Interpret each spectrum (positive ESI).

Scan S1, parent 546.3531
86.098(0.009)
146.982(0.098) [C2H5NaO4P+]
341.305(0.145) [C21H41O3+]
487.279(0.372) [C23H45NaO7P+ (loss of C3H9N)]
546.352(1.000) [C26H54NNaO7P+ (precursor)]
Call: Likely the lipid LPC 18:0 (C26H54NO7P, [M+Na]+). Confidence 0.74. Eluted at 2.2 min.

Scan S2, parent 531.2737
119.086(0.433) [C9H11+]
133.065(0.122) [C9H9O+]
235.149(0.046) [C18H19+]
263.129(0.082) [C15H19O4+]
307.115(0.047)
397.199(0.094) [C24H29O5+ (loss of C9H10O)]
411.180(0.073) [C24H27O6+ (loss of C9H12)]
471.299(0.046)
472.310(0.345)
531.275(1.000) [C33H39O6+ (precursor)]
Call: Best ion formula, uncertain: C33H39O6+. This ion alone may not settle the call. Confidence 0.86. Eluted at 2.4 min.

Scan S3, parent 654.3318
337.023(0.030)
393.086(0.038)
469.118(0.024)
525.179(0.116) [C25H35O8P2+ (loss of C8H19N)]
581.241(0.329) [C29H43O8P2+ (loss of C4H11N)]
637.303(1.000) [C33H51O8P2+ (loss of NH3)]
654.329(0.146) [C33H54NO8P2+ (precursor)]
Call: Best ion formula, uncertain: C33H54NO8P2+. Confidence 0.51. Eluted at 2.5 min.
Structure candidates for C33H50O8P2 [M+NH4]+, most likely first: 0.29 CC(C)(C)c1ccc(OP2(=O)OCC3(CO2)COP(=O)(Oc2ccc(C(C)(C)C)cc2C(C)(C)C)OC3)c(C(C)(C)C)c1; 0.71 other

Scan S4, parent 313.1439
84.083(0.027)
91.055(0.857) [C7H7+]
149.023(1.000) [C8H5O3+ (loss of C11H16O)]
205.086(0.356) [C12H13O3+ (loss of C7H8O)]
313.142(0.519) [C19H21O4+ (precursor)]
Call: Likely Benzyl butyl phthalate, CCCCOC(=O)c1ccccc1C(=O)OCc1ccccc1 or a close isomer (C19H20O4, [M+H]+). Likely class: Benzene and substituted derivatives. Confidence 0.81. Eluted at 3.0 min.
Structure candidates for C19H20O4 [M+H]+, most likely first: 0.45 Benzyl butyl phthalate, CCCCOC(=O)c1ccccc1C(=O)OCc1ccccc1; 0.55 other

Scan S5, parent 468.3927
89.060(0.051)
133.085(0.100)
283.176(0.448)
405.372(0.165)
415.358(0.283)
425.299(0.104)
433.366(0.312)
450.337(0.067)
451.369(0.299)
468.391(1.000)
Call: Best ion formula, uncertain: C24H54NO7+. A better scan would help confirm this. Eluted at 3.0 min.

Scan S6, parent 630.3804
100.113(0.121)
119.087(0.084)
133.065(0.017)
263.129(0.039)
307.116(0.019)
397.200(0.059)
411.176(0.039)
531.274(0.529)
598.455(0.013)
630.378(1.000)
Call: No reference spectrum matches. Formula: undetermined. By mass alone: 119.087 C9H11+, 100.113 C6H14N+. Eluted at 3.0 min.

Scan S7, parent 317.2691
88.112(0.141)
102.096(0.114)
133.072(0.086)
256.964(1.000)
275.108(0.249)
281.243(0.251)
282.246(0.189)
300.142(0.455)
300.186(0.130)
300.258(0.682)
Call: Best ion formula, uncertain: C18H37O4+. A better scan would help confirm this. Some main peaks are unassigned, so the spectrum may be mixed. Eluted at 3.0 min.

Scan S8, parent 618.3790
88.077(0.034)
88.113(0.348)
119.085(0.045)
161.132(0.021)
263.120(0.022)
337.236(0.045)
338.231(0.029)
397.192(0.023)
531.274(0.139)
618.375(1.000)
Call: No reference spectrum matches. Candidate ion formulas, none certain: C38H52NO6+ (score 0.24, explains 73%). By mass alone: 161.132 C12H17+, 88.113 C5H14N+. Eluted at 3.0 min.

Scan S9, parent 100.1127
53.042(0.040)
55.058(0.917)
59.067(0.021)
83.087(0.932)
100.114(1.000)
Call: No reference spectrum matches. Formula: undetermined. Precursor loses NH3 to 83.087. By mass alone: 83.087 C6H11+. Eluted at 3.1 min.

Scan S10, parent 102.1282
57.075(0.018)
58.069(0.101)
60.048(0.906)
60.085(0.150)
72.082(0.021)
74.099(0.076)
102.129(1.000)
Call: Best ion formula, uncertain: C6H16N+. Eluted at 3.1 min.

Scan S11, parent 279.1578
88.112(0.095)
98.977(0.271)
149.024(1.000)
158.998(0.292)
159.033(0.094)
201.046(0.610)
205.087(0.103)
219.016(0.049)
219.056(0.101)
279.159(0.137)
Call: Likely calcium adduct ion: CaC10H27N2O4+. Confidence 0.73. Eluted at 3.3 min.

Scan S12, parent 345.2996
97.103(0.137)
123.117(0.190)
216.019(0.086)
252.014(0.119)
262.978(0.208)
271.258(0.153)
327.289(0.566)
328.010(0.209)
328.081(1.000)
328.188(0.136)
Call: Best ion formula, uncertain: C20H41O4+. Eluted at 3.3 min.

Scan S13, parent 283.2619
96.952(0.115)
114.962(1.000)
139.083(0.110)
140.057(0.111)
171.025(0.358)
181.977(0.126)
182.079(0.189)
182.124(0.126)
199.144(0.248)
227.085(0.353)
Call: Best ion formula, uncertain: C18H35O2+. The call may need more than this one scan. Some main peaks are unassigned, so the spectrum may be mixed. Eluted at 3.3 min.

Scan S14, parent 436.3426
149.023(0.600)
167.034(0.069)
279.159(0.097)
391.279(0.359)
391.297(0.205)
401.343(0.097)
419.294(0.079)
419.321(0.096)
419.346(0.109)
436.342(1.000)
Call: Likely formula C26H42O4 ([M+NH4]+, ion C26H46NO4+). Eluted at 3.4 min.

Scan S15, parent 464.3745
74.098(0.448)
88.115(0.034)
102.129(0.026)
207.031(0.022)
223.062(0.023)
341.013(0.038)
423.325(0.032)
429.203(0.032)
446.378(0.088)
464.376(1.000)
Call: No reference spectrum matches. Candidate ion formulas, none certain: C28H50NO4+ (score 0.42, explains 44%). By mass alone: 102.129 C6H16N+, 74.098 C4H12N+. Eluted at 3.4 min.

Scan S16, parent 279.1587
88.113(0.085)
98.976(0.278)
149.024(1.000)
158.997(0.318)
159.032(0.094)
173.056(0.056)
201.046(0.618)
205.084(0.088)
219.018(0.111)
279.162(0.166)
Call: Likely calcium adduct ion: CaC10H27N2O4+. Confidence 0.73. Eluted at 3.5 min.

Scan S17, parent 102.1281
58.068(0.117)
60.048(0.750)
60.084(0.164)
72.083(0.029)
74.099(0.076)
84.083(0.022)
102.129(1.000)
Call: Best ion formula, uncertain: C6H16N+. Some main peaks are unassigned, so the spectrum may be mixed. Eluted at 3.6 min.

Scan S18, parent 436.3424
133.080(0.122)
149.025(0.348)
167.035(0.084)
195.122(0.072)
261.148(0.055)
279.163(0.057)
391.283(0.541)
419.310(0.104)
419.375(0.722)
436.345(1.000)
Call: Ion formula C26H46NO4+; adduct and structure open. A better scan would help confirm this. Eluted at 3.6 min.

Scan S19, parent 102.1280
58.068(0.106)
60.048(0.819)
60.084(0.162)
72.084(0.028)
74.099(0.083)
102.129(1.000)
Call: Best ion formula, uncertain: C6H16N+. Eluted at 4.3 min.

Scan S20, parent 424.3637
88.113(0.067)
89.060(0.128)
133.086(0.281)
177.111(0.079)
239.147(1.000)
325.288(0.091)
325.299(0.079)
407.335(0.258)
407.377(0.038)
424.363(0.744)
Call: Best ion formula, uncertain: C22H50NO6+. The call may need more than this one scan. Eluted at 4.5 min.

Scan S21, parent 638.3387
223.051(0.029)
271.205(0.027)
279.114(0.033)
335.177(0.042)
453.123(0.059) [C21H27O7P2+ (loss of C12H27N)]
509.185(0.213) [C25H35O7P2+ (loss of C8H19N)]
565.248(0.170) [C29H43O7P2+ (loss of C4H11N)]
621.309(1.000) [C33H51O7P2+ (loss of NH3)]
638.336(0.185) [C33H54NO7P2+ (precursor)]
Call: Best ion formula, uncertain: C33H54NO7P2+. Confidence 0.59. Eluted at 4.6 min.
Structure candidates for C33H50O7P2 [M+NH4]+, most likely first: 0.34 CC(C)(C)c1ccc(OP2OCC3(CO2)COP(=O)(Oc2ccc(C(C)(C)C)cc2C(C)(C)C)OC3)c(C(C)(C)C)c1; 0.66 other

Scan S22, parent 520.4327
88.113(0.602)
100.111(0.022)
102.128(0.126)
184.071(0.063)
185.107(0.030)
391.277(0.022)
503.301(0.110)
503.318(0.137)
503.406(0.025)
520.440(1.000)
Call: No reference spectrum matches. Formula: undetermined. By mass alone: 102.128 C6H16N+, 88.113 C5H14N+. Eluted at 4.9 min.

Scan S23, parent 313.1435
91.055(0.783) [C7H7+]
121.025(0.040)
149.023(1.000) [C8H5O3+ (loss of C11H16O)]
205.087(0.230) [C12H13O3+ (loss of C7H8O)]
239.073(0.022)
313.145(0.380) [C19H21O4+ (precursor)]
Call: Likely Benzyl butyl phthalate, CCCCOC(=O)c1ccccc1C(=O)OCc1ccccc1 or a close isomer (C19H20O4, [M+H]+). Likely class: Benzene and substituted derivatives. Confidence 0.81. Eluted at 5.0 min.
Structure candidates for C19H20O4 [M+H]+, most likely first: 0.45 Benzyl butyl phthalate, CCCCOC(=O)c1ccccc1C(=O)OCc1ccccc1; 0.55 other

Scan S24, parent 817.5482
217.159(0.188) [C15H21O+]
219.174(0.863) [C15H23O+]
260.164(0.073) [C16H22NO2+]
346.177(0.234) [C18H24N3O4+]
564.343(0.795) [C33H46N3O5+]
632.331(0.269) [C36H46N3O7+ (loss of C12H27N)]
688.394(0.318) [C40H54N3O7+ (loss of C8H19N)]
744.456(0.187) [C44H62N3O7+ (loss of C4H11N)]
782.510(0.360) [C48H68N3O6+ (loss of H2O + NH3)]
817.547(1.000) [C48H73N4O7+ (precursor)]
Call: Likely formula C48H69N3O7 ([M+NH4]+, ion C48H73N4O7+). Confidence 0.74. Eluted at 5.2 min.
Structure candidates for C48H69N3O7 [M+NH4]+, most likely first: 0.12 CC(C)(C)c1cc(Cn2c(=O)n(Cc3cc(C(C)(C)C)c(O)c(C(C)(C)C)c3)c(=O)n(C(O)c3cc(C(C)(C)C)c(O)c(C(C)(C)C)c3)c2=O)cc(C(C)(C)C)c1O (in silico); 0.04 CC(C)(C)c1cc(Cn2c(=O)n(Cc3cc(C(C)(C)C)c(O)c(C(C)(C)C)c3)c(=O)n(Cc3cc(C(C)(C)C)c(O)c(C(C)(C)CO)c3)c2=O)cc(C(C)(C)C)c1O (in silico); 0.84 other

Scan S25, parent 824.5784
184.073(0.038) [C5H15NO4P+]
587.326(0.005)
588.331(0.005)
623.506(0.008)
641.511(0.098)
765.504(0.122) [C43H74O9P+ (loss of C3H9N)]
806.565(0.166) [C46H81NO8P+ (loss of H2O)]
824.576(1.000) [C46H83NO9P+ (precursor)]
Call: Tentatively the lipid PC 38:5;O (C46H82NO9P, [M+H]+). Confidence 0.59. Eluted at 5.2 min.

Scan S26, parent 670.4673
119.086(0.233) [C9H11+]
385.297(0.033)
519.368(0.051) [C31H51O6+ (loss of C9H13NO)]
533.363(0.033)
653.440(1.000) [C40H61O7+ (loss of NH3)]
670.467(0.446) [C40H64NO7+ (precursor)]
Call: Likely formula C40H60O7 ([M+NH4]+, ion C40H64NO7+). Confidence 0.79. Eluted at 5.4 min.
Structure candidates for C40H60O7 [M+NH4]+, most likely first: 0.30 CCCCCCCCCCCCCCCCCC(=O)OCC(O)C1OC(c2ccc(C)cc2)OC2COC(c3ccc(C)cc3)OC21; 0.03 CCCCCCCCCCCCCCCCCC(=O)OCC(O)C1OC(c2ccc(C)c(C)c2)OC2COC(c3ccccc3)OC21 (in silico); 0.03 CCCCCCCCCCCCCCCC(=O)OCC(O)C1OC(c2ccc(CC)cc2)OC2COC(c3ccc(CC)cc3)OC21 (in silico); 0.64 other

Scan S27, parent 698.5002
119.086(0.172) [C9H11+]
135.080(0.022)
267.268(0.133) [C18H35O+]
395.313(0.034)
413.326(0.484) [C24H45O5+]
529.389(0.276) [C33H53O5+ (loss of C9H15NO2)]
547.400(0.755) [C33H55O6+ (loss of C9H13NO)]
681.472(1.000) [C42H65O7+ (loss of NH3)]
698.497(0.829) [C42H68NO7+ (precursor)]
Call: Best ion formula, uncertain: C42H68NO7+. Confidence 0.64. Eluted at 5.8 min.
Structure candidates for C42H64O7 [M+NH4]+, most likely first: 0.23 CCCCCCCCCCCCCCCCCC(=O)OCC(O)C1OC(c2ccc(C)c(C)c2)OC2COC(c3ccc(C)c(C)c3)OC21; 0.77 other

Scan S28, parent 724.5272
203.179(0.032) [C15H23+]
266.284(0.031) [C18H36N+]
269.227(0.027)
279.268(0.031) [C19H35O+]
361.274(0.678) [C23H37O3+]
364.261(0.422)
484.281(0.074) [C25H43NO6P+]
583.508(0.256) [C39H67O3+ (loss of C2H8NO4P)]
706.512(0.041)
724.526(1.000) [C41H75NO7P+ (precursor)]
Call: Tentatively the lipid PE O-36:5 (C41H74NO7P, [M+H]+). Confidence 0.59. Eluted at 6.7 min.

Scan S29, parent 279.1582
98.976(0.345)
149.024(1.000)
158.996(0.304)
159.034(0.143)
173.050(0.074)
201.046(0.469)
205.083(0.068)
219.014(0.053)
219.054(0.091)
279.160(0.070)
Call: Likely calcium adduct ion: CaC10H27N2O4+. Confidence 0.73. Eluted at 7.7 min.

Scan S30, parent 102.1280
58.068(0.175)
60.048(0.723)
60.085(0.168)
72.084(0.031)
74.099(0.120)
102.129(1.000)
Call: Best ion formula, uncertain: C6H16N+. Some main peaks are unassigned, so the spectrum may be mixed. Eluted at 7.8 min.

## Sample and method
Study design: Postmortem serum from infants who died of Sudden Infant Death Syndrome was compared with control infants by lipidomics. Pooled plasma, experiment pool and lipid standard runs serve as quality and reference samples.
Run type: pooled QC
Method: positive mode
Project: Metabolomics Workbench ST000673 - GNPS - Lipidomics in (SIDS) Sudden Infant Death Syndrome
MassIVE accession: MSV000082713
